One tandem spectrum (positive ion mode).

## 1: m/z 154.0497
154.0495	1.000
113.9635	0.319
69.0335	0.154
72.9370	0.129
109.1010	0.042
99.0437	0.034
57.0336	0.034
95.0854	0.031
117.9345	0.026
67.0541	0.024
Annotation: Tentative composition C7H8NO3+. Elutes at 86 s.

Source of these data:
The study covers: Aspergillaceae sp., Meruliaceae sp.
MS platform: Q Exactive Plus
Preparation in this study: Swabs extracted in ethanol, dried and reconstituted in 5% acetonitrile/water with 0.1% formic acid; wood shavings (20 mg) extracted in 50/50 methanol/water overnight; reversed-phase LC-MS/MS on Q Exactive Plus.
This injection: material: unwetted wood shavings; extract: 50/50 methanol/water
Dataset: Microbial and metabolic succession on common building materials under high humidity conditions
